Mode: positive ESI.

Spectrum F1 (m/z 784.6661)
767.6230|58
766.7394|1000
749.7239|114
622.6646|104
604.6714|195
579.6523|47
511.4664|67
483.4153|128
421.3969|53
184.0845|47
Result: Composition C46H90NO8+; not identified further. A better scan would help confirm this. Much of the strong signal is not assigned to this ion. Observed at 1416 s.

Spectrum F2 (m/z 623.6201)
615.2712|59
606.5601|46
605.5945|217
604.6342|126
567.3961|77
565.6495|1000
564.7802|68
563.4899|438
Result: Reads as inorganic or metal-containing ion. A better scan would help confirm this. Confidence 0.78. Observed at 1374 s.

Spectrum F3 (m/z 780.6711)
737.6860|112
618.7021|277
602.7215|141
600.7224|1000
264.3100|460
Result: Ion formula probably C47H90NO7+. A better scan would help confirm this. Much of the strong signal is not assigned to this ion. Observed at 1443 s.

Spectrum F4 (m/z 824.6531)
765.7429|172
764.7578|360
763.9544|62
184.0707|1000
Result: Ion formula probably C48H91NO7P+. Observed at 1377 s.

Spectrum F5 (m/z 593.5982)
327.3377|357 [C20H43N2O+]
311.3147|58
310.3112|1000 [C20H40NO+]
309.3275|233 [C20H41N2+]
Result: [M+H]+ of C38H76N2O2; probably CCCCCCCCCCCCCCCCCC(=O)NCCNC(=O)CCCCCCCCCCCCCCCCC or a near isomer. Class: Fatty Acyls. Confidence 0.75. Observed at 1435 s.
Structure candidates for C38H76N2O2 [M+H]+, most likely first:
CCCCCCCCCCCCCCCCCC(=O)NCCNC(=O)CCCCCCCCCCCCCCCCC 0.75
not listed 0.25

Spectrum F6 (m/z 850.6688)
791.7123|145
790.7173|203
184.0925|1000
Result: Composition C50H93NO7P+; not identified further. A better scan would help confirm this. Much of the strong signal is not assigned to this ion. Observed at 1383 s.

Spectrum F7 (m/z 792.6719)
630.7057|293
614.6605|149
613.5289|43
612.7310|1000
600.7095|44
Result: Composition C48H90NO7+; not identified further. A better scan would help confirm this. Much of the strong signal is not assigned to this ion. Observed at 1408 s.

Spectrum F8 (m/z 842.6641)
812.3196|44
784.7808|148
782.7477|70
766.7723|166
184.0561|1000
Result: Composition C48H93NO8P+; not identified further. A better scan would help confirm this. Observed at 1411 s.

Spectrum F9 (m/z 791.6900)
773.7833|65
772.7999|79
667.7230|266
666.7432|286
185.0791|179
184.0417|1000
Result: Ion formula probably C45H94N2O6P+. The selected precursor is its M+2 isotope peak. Observed at 1418 s.

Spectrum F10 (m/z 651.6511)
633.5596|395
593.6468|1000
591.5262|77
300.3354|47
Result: Reads as inorganic or metal-containing ion. A better scan would help confirm this. Confidence 0.78. Observed at 1438 s.

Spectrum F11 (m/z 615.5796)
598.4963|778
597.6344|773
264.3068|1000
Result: Ion formula probably C38H76N2NaO2+. This ion alone may not settle the call. Observed at 1440 s.

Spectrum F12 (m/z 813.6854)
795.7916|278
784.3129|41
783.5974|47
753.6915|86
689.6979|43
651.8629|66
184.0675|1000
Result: Ion formula probably C47H94N2O6P+. Observed at 1434 s.

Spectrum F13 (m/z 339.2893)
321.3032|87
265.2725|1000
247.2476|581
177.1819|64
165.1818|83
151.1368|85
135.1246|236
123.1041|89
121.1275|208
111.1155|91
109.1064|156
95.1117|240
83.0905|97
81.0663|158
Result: Ion formula probably C21H39O3+. A better scan would help confirm this. Observed at 1403 s.

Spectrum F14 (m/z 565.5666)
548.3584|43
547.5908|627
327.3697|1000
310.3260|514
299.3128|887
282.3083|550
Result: Composition C36H73N2O2+; not identified further. A better scan would help confirm this. Much of the strong signal is not assigned to this ion. Observed at 1371 s.

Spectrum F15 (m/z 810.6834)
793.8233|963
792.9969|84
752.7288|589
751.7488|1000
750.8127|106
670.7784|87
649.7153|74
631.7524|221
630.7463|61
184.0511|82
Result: Ion formula probably C48H92NO8+. A better scan would help confirm this. Much of the strong signal is not assigned to this ion. Observed at 1410 s.

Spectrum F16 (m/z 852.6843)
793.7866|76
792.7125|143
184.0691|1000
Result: Ion formula probably C50H95NO7P+. Observed at 1438 s.

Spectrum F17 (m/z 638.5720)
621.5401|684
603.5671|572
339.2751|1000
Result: Composition C39H76NO5+; not identified further. A better scan would help confirm this. Observed at 1403 s.

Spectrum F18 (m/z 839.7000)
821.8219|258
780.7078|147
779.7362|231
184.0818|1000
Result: Ion formula probably C49H96N2O6P+. A better scan would help confirm this. Observed at 1399 s.

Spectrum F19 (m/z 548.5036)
264.2711|46
167.0702|102 [C9H11O3+]
163.1121|91 [C11H15O+]
149.0599|755 [C9H9O2+]
107.0491|1000 [C7H7O+]
Result: [M+NH4]+ of C35H62O3; probably Irganox 1076, CCCCCCCCCCCCCCCCCCOC(=O)CCc1cc(C(C)(C)C)c(O)c(C(C)(C)C)c1 or a near isomer. Class: Fatty Acyls. Confidence 0.80. Observed at 1406 s.
Structure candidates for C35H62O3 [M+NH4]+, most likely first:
Irganox 1076, CCCCCCCCCCCCCCCCCCOC(=O)CCc1cc(C(C)(C)C)c(O)c(C(C)(C)C)c1 0.80
not listed 0.20

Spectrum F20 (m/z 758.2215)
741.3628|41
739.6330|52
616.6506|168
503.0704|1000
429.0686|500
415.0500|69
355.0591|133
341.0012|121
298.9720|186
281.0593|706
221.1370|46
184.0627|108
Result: Reads as siloxane background ion. A better scan would help confirm this. Confidence 0.93. Observed at 1368 s.

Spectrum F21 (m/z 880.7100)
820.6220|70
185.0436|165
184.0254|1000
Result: Ion formula probably C52H99NO7P+. A better scan would help confirm this. Observed at 1436 s.

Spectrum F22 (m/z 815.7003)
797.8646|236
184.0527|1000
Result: A weak lead: SM 42:1;O2, C47H95N2O6P, [M+H]+. Confidence 0.61. Observed at 1444 s.

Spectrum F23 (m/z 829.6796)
811.7661|318
800.7327|55
785.6333|42
705.7152|51
184.0399|1000 [C11H6NO2+]
Result: Ion formula probably C47H94N2O7P+. A better scan would help confirm this. Confidence 0.79. Observed at 1367 s.

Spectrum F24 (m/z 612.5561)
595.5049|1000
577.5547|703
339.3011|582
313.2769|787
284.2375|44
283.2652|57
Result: Composition C37H74NO5+; not identified further. Observed at 1398 s.

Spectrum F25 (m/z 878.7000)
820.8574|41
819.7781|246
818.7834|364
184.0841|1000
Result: Ion formula probably C52H97NO7P+. A better scan would help confirm this. Observed at 1441 s.

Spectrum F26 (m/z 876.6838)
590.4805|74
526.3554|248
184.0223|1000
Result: Ion formula probably C52H95NO7P+. A better scan would help confirm this. Observed at 1424 s.

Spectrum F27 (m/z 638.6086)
638.6097|321 [C40H80NO4+ (precursor)]
311.2948|1000 [C20H39O2+]
283.2637|971 [C18H35O2+]
Result: Ion formula probably C40H80NO4+. Confidence 0.85. Observed at 1429 s.

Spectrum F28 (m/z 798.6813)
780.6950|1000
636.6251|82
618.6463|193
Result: Ion formula probably C47H92NO8+. A better scan would help confirm this. Observed at 1442 s.

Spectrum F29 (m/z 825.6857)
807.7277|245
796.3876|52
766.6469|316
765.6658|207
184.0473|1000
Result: Ion formula probably C48H94N2O6P+. A better scan would help confirm this. Observed at 1369 s.

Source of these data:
Source: Homo sapiens
Mass spectrometer: LTQ Velos ETD
Method: LC-MS/MS lipidomics, positive mode
Material: blood plasma
Title: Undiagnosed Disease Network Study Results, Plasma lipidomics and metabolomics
